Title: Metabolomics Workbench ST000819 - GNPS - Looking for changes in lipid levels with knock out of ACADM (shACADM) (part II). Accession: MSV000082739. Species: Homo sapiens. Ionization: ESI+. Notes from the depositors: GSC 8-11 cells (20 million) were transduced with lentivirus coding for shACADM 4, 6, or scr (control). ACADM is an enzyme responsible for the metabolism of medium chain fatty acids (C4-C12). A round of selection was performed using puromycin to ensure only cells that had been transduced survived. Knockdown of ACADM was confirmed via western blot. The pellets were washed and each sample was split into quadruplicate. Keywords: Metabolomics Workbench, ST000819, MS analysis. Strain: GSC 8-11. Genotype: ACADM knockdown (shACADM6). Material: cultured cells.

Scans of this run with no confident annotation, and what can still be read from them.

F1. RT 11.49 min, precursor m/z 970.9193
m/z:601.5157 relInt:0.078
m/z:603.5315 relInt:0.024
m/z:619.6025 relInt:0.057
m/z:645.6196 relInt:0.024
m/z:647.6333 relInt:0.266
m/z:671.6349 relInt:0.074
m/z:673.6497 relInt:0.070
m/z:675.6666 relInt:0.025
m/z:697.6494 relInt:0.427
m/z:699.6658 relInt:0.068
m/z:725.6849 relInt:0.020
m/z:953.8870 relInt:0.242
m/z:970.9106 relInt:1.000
Best ion formula, uncertain: C63H120NO5+.
Peak assignments: 601.5157: C39H69O4+; 603.5315: C39H71O4+; 619.6025: C41H79O3+; 645.6196: C43H81O3+; 647.6333: C43H83O3+; 671.6349: C45H83O3+; 673.6497: C45H85O3+; 675.6666: C45H87O3+; 697.6494: C47H85O3+; 699.6658: C47H87O3+; 725.6849: C49H89O3+; 953.8870: C63H117O5+; 970.9106: C63H120NO5+ (precursor)

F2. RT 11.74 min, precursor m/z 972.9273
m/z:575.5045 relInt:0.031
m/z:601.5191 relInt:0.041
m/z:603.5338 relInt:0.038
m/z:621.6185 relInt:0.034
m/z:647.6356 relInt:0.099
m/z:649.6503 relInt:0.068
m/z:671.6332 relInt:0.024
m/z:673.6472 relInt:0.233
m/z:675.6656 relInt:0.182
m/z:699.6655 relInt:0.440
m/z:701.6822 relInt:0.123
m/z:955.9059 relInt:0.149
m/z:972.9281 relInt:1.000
Best ion formula, uncertain: C63H122NO5+. Another ion of the same compound would help confirm this. (p = 0.55).
Peak assignments: 575.5045: C37H67O4+; 603.5338: C39H71O4+; 621.6185: C41H81O3+; 647.6356: C43H83O3+; 649.6503: C43H85O3+; 671.6332: C45H83O3+; 673.6472: C45H85O3+; 675.6656: C45H87O3+; 699.6655: C47H87O3+; 701.6822: C47H89O3+; 955.9059: C63H119O5+; 972.9281: C63H122NO5+ (precursor)

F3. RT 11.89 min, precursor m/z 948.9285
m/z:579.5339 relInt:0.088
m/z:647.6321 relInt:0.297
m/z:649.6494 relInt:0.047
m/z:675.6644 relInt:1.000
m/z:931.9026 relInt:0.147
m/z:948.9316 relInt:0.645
Best ion formula, uncertain: C61H122NO5+.
Peak assignments: 579.5339: C37H71O4+; 647.6321: C43H83O3+; 649.6494: C43H85O3+; 675.6644: C45H87O3+; 931.9026: C61H119O5+; 948.9316: C61H122NO5+ (precursor)

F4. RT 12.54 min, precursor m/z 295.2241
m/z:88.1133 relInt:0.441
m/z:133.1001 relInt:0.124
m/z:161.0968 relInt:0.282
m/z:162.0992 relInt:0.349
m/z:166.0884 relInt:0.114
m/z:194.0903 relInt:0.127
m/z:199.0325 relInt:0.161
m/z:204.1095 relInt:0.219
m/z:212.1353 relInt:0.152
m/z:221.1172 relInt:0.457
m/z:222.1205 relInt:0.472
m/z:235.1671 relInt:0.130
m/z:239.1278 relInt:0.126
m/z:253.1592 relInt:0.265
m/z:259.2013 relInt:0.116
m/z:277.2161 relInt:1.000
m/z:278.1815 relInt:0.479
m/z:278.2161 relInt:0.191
No confident formula. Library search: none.

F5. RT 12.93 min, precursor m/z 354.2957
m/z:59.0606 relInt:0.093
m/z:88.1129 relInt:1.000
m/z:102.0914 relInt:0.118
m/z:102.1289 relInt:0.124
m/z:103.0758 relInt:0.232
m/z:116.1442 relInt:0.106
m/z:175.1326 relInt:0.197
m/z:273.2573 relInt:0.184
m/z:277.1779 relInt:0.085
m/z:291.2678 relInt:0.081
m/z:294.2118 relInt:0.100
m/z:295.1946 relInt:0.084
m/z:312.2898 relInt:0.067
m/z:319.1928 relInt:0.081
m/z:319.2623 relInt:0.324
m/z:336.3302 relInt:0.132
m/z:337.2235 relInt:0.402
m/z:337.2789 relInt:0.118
Low-mass fragments fit 116.1442 C7H18N+, 103.0758 C5H11O2+, 88.1129 C5H14N+, 59.0606 C2H7N2+. No confident formula. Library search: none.

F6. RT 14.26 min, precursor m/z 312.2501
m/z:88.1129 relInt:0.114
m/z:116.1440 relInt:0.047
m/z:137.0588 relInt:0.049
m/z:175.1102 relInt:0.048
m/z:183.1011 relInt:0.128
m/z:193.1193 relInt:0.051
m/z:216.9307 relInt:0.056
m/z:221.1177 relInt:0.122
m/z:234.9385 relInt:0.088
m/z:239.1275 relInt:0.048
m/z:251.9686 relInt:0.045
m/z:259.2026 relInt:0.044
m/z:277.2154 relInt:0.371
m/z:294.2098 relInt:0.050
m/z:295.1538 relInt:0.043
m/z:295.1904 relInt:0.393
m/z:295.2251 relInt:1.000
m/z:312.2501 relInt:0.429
Precursor loses NH3 to 295.2251. Low-mass fragments fit 88.1129 C5H14N+. No confident formula. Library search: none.

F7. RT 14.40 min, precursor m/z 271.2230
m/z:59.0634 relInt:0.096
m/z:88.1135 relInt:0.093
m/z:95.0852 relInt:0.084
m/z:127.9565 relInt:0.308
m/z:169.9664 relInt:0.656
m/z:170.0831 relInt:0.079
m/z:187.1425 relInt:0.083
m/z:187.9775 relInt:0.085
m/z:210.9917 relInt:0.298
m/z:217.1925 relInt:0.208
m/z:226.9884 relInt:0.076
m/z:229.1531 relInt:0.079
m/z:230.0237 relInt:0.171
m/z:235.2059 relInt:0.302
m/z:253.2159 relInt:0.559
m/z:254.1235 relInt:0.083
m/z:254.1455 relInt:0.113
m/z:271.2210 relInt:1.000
Precursor loses 3 H2O to 217.1925. No confident formula. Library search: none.

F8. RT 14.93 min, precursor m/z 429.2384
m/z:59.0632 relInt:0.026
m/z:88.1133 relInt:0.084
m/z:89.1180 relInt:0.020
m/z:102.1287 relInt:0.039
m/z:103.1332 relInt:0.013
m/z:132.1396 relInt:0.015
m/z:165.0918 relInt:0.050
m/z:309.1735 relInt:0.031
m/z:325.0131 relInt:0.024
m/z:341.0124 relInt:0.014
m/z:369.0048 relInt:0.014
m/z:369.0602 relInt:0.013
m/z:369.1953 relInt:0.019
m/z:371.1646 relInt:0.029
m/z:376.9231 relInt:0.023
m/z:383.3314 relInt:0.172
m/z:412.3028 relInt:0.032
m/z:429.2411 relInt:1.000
Low-mass fragments fit 165.0918 C10H13O2+, 102.1287 C6H16N+. No confident formula. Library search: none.

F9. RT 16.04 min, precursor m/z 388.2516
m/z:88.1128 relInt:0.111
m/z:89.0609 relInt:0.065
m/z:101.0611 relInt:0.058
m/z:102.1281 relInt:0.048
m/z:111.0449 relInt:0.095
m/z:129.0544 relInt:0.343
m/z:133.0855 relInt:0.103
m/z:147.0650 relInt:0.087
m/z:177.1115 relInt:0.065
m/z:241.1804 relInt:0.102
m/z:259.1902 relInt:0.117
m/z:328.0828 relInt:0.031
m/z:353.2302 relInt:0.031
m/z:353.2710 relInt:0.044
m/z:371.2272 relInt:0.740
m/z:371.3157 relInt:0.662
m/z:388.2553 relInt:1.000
Low-mass fragments fit 111.0449 C6H7O2+, 102.1281 C6H16N+, 88.1128 C5H14N+. No confident formula. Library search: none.

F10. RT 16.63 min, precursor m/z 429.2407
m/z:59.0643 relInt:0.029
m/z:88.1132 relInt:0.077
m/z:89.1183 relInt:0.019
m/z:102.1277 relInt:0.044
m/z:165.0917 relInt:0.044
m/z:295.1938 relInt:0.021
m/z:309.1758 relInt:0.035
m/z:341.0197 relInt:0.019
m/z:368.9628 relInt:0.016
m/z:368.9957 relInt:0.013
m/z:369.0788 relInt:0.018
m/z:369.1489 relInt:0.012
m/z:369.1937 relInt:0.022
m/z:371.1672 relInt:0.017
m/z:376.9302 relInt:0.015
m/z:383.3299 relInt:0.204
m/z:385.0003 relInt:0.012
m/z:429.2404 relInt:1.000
Low-mass fragments fit 102.1277 C6H16N+. No confident formula. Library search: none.

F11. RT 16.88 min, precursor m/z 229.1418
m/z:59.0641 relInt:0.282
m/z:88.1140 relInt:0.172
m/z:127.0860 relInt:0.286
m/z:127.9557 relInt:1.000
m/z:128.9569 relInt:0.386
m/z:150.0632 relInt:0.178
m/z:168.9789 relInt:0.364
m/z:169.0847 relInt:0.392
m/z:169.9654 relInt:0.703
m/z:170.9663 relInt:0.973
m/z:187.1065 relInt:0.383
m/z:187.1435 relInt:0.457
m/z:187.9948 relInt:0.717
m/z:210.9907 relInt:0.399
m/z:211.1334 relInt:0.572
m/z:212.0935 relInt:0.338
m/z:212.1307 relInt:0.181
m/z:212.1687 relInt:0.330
Best ion formula, uncertain: C12H21O4+. The call may need more than this one scan.

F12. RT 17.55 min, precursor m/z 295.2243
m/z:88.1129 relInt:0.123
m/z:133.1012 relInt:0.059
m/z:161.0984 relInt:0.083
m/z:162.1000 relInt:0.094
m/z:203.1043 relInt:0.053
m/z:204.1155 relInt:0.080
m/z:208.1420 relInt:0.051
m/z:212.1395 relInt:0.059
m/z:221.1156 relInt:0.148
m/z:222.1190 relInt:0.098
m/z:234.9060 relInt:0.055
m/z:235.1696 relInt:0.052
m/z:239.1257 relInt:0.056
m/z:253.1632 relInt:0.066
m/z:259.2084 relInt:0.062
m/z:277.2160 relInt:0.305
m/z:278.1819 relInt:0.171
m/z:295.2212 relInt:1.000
Low-mass fragments fit 88.1129 C5H14N+. No confident formula. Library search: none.

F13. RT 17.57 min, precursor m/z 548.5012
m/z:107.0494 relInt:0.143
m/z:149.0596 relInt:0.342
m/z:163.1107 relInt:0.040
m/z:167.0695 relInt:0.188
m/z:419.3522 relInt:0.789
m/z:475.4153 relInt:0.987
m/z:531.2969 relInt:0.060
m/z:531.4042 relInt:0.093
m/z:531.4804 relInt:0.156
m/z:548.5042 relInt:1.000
[M+NH4]+ of C35H62O3; probably Irganox 1076, CCCCCCCCCCCCCCCCCCOC(=O)CCc1cc(C(C)(C)C)c(O)c(C(C)(C)C)c1 or a near isomer. Likely class: Fatty Acyls. (p = 0.87).
Chance of each structure for C35H62O3 [M+NH4]+: Irganox 1076, CCCCCCCCCCCCCCCCCCOC(=O)CCc1cc(C(C)(C)C)c(O)c(C(C)(C)C)c1: 0.38; octadecyl 3-(2,3-ditert-butyl-4-hydroxyphenyl)propanoate, CCCCCCCCCCCCCCCCCCOC(=O)CCc1ccc(O)c(C(C)(C)C)c1C(C)(C)C: 0.03; something else: 0.59
Peak assignments: 107.0494: C7H7O+; 149.0596: C9H9O2+; 167.0695: C9H11O3+; 419.3522: C27H47O3+; 475.4153: C31H55O3+; 531.4804: C35H63O3+; 548.5042: C35H66NO3+ (precursor)

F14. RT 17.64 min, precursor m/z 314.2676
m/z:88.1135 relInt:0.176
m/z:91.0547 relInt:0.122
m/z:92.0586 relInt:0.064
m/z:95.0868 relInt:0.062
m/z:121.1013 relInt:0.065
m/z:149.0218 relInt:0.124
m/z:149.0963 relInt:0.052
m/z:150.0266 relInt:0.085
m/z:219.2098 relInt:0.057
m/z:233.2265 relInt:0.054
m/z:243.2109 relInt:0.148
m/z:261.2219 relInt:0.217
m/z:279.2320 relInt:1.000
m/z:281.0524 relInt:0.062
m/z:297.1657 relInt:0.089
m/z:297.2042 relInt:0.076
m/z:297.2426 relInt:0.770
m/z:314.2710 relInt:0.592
Likely formula C18H32O3 ([M+NH4]+, ion C18H36NO3+). (p = 0.85).
Peak assignments: 91.0547: C7H7+; 121.1013: C9H13+; 149.0963: C10H13O+; 219.2098: C16H27+; 233.2265: C17H29+; 243.2109: C18H27+; 261.2219: C18H29O+; 279.2320: C18H31O2+; 297.2426: C18H33O3+; 314.2710: C18H36NO3+ (precursor)

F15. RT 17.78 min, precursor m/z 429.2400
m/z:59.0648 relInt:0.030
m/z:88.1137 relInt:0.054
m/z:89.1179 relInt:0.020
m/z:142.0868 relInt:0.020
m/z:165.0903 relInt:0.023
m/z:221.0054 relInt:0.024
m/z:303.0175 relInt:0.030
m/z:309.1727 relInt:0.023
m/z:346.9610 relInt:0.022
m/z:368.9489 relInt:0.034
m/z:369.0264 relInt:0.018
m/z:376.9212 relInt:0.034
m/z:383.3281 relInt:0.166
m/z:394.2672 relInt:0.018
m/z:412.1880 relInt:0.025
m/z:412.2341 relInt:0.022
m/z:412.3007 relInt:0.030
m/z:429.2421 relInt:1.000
Low-mass fragments fit 142.0868 C7H12NO2+. No confident formula. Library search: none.

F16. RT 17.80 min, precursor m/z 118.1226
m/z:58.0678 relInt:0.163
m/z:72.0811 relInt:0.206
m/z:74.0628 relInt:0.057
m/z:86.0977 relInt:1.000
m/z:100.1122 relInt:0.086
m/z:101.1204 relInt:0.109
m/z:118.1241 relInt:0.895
Best ion formula, uncertain: C6H16NO+. The call may need more than this one scan.

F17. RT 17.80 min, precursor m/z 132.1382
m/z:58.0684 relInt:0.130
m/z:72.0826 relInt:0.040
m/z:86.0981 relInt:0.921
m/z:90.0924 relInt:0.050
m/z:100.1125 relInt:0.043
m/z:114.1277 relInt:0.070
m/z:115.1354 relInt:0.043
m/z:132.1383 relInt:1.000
Best ion formula, uncertain: C7H18NO+. The call may need more than this one scan. Some main peaks are unassigned, so the spectrum may be mixed.

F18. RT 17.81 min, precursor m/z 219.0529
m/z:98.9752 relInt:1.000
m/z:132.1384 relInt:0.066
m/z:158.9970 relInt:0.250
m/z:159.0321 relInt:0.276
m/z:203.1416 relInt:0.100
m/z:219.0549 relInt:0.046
Likely metal adduct ion. (p = 0.60)

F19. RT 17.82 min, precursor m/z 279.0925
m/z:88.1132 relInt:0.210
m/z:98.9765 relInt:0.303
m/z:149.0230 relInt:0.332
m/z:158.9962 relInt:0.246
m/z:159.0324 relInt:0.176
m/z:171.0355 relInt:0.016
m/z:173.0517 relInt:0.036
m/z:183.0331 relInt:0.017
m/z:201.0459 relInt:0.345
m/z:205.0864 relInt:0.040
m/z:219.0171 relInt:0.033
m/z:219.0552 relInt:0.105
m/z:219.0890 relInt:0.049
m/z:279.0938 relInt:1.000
[M+H]+ of C18H15OP: Triphenylphosphine oxide, O=P(c1ccccc1)(c1ccccc1)c1ccccc1, or an isomer much like it. Some main peaks are unassigned, so the spectrum may be mixed.

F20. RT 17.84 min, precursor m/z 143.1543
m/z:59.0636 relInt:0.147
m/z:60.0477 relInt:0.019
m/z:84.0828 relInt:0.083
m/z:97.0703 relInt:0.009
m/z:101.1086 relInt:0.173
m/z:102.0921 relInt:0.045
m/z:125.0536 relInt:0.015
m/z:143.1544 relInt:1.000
Best ion formula, uncertain: C8H19N2+. The call may need more than this one scan.

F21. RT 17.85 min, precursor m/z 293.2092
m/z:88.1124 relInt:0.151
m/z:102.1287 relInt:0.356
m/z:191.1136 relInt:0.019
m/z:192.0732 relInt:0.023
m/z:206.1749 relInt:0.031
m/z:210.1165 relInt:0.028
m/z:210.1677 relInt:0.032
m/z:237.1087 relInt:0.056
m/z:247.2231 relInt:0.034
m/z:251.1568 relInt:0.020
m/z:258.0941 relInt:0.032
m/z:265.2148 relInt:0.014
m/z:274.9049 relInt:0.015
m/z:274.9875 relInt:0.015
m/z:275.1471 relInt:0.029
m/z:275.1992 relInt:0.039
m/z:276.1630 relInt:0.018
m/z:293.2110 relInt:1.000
Best ion formula, uncertain: C18H29O3+. May be an in-source fragment.

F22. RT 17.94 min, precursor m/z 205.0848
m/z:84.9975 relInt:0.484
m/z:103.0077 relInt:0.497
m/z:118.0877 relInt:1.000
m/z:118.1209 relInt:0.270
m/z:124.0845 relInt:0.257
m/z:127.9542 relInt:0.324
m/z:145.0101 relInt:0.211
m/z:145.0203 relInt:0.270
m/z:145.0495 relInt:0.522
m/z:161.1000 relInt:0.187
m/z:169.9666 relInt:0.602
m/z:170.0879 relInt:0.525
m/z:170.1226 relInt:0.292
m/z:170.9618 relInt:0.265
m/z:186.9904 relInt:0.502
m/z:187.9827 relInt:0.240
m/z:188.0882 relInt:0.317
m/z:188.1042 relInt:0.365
No confident formula. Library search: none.

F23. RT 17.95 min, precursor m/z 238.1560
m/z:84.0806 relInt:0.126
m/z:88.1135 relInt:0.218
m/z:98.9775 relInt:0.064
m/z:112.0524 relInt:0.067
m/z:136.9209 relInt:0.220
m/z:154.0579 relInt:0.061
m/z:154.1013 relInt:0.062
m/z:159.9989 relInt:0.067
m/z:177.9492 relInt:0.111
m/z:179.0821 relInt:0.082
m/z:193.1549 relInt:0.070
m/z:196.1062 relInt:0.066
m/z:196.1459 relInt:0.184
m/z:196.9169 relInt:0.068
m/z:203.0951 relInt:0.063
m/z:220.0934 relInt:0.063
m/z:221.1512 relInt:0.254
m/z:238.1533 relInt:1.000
Precursor loses C2H2O to 196.1459, C3H9N to 179.0821. Low-mass fragments fit 84.0806 C5H10N+. Possible markers: 84.0806 (lysine or pipecolate immonium). No confident formula. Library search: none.

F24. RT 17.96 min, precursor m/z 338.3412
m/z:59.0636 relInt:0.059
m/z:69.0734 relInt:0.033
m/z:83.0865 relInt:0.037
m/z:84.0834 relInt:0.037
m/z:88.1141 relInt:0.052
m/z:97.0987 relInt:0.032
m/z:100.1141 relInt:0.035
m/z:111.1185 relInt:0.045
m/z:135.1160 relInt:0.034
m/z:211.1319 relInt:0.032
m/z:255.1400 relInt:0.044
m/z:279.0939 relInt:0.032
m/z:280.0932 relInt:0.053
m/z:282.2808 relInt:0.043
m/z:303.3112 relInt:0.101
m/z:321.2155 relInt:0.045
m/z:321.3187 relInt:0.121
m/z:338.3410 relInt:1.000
Best ion formula, uncertain: C22H44NO+.

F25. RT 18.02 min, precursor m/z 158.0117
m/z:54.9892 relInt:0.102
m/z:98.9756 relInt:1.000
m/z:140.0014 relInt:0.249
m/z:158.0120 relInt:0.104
Likely inorganic or metal-containing ion. (p = 0.80)
